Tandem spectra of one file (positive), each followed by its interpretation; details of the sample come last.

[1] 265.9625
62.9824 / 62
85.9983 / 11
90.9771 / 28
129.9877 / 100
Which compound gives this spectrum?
Reads as inorganic or metal-containing ion. Retention time: 13.8 min.

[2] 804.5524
56.0503 / 4 (C3H6N+)
57.0707 / 9 (C4H9+)
67.0550 / 5 (C5H7+)
69.0706 / 5 (C5H9+)
71.0736 / 4
71.0862 / 8 (C5H11+)
79.0548 / 8 (C6H7+)
80.9093 / 4
81.0707 / 9 (C6H9+)
86.0970 / 63 (C5H12N+)
91.0548 / 9 (C7H7+)
93.0705 / 7 (C7H9+)
95.0862 / 10 (C7H11+)
104.1074 / 4 (C5H14NO+)
105.0696 / 4
113.8409 / 4
125.0001 / 10
146.9819 / 64 (C2H5NaO4P+)
184.0735 / 100
223.0281 / 5
258.2150 / 4
313.2739 / 6 (C19H37O3+)
338.6837 / 4
428.3227 / 4
585.2899 / 4
599.4991 / 6
621.4875 / 55
745.4656 / 8
Which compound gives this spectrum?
Ion formula probably C44H80NNaO8P+. Retention time: 14.0 min.

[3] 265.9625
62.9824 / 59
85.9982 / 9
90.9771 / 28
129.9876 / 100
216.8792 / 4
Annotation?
Reads as inorganic or metal-containing ion. Retention time: 13.2 min.

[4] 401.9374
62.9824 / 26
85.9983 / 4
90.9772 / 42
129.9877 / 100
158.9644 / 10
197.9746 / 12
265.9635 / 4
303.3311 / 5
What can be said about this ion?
Reads as inorganic or metal-containing ion. Retention time: 13.8 min.

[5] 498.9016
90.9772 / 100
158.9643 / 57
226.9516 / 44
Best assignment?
Likely salt cluster ion: C7H3O10F6Na6+. Retention time: 13.7 min.

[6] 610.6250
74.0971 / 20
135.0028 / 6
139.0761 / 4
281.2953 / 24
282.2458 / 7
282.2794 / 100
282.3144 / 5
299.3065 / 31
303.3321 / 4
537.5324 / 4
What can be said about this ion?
Tentative formulas, best first: C38H80N3O2+ 0.64. If right, neutral C38H79N3O2, [M+H]+. If C38H80N3O2+: main product ions: 299.3065 C18H39N2O+, 282.2794 C18H36NO+, 281.2953 C18H37N2+, 74.0971 C4H12N+. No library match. Retention time: 13.9 min.

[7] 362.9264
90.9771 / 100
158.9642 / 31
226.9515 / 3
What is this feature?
Likely salt cluster ion: C5H5O10Na6+. Retention time: 13.2 min.

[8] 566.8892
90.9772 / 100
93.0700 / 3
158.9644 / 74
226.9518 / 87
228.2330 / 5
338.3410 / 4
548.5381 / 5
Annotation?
Reads as inorganic or metal-containing ion. Retention time: 13.8 min.

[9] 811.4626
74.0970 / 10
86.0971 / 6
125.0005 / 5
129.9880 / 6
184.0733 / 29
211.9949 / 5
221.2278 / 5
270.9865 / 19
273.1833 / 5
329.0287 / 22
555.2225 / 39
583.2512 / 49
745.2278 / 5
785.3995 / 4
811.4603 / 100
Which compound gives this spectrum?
Fragments with one fitting formula: 86.0971 C5H12N+, 74.0970 C4H12N+. No formula scored well. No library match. Retention time: 13.7 min.

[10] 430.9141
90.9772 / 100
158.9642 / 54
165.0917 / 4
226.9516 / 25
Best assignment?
Likely salt cluster ion: C6H6O12Na7+. Retention time: 13.7 min.

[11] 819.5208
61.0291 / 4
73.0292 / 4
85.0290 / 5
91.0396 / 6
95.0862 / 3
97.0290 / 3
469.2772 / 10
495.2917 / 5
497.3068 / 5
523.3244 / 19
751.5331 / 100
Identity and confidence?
Fragments with one fitting formula: 91.0396 C3H7O3+, 85.0290 C4H5O2+. No formula scored well. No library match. Retention time: 13.3 min.

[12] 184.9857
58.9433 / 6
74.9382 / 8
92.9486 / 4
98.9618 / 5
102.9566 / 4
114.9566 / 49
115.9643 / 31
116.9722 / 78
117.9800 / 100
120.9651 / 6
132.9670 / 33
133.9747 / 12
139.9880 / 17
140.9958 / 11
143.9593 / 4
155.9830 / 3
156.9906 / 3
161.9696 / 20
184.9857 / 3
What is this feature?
Reads as inorganic or metal-containing ion. Retention time: 14.0 min.

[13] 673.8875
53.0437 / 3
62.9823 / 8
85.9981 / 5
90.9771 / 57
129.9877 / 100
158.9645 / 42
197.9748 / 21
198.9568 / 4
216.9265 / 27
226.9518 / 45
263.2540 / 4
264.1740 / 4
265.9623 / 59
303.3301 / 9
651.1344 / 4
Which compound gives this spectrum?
Reads as inorganic or metal-containing ion. Retention time: 13.9 min.

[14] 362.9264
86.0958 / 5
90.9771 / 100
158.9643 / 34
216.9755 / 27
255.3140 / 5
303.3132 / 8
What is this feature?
Reads as inorganic or metal-containing ion. Retention time: 14.0 min.

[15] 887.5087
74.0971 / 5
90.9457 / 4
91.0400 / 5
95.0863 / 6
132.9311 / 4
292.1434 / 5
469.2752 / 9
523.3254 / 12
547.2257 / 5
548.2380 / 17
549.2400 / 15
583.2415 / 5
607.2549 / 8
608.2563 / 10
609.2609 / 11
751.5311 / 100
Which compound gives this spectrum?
Fragments with one fitting formula: 95.0863 C7H11+, 74.0971 C4H12N+. No formula scored well. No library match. Retention time: 13.3 min.

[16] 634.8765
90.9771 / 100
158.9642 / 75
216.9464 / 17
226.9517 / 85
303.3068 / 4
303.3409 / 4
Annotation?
Reads as inorganic or metal-containing ion. Retention time: 13.9 min.

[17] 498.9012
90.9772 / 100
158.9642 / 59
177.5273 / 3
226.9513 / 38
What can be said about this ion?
Likely salt cluster ion: C7H3O10F6Na6+. Retention time: 13.4 min.

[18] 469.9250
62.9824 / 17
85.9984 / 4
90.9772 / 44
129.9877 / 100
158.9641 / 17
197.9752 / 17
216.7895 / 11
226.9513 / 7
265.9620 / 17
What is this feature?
Reads as inorganic or metal-containing ion. Retention time: 13.9 min.

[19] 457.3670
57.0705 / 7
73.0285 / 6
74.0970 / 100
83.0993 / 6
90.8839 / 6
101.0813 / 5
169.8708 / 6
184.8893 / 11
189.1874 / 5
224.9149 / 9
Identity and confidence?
Fragments with one fitting formula: 74.0970 C4H12N+, 73.0285 C3H5O2+, 57.0705 C4H9+. No formula scored well. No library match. Retention time: 13.9 min.

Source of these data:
Sample origin: Desmarestia viridis
Instrument: Q Exactive HF
Preparation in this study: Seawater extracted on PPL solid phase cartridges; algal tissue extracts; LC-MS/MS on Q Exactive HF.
Setting: kelp forest site 2
Material: algal tissue extract
Project: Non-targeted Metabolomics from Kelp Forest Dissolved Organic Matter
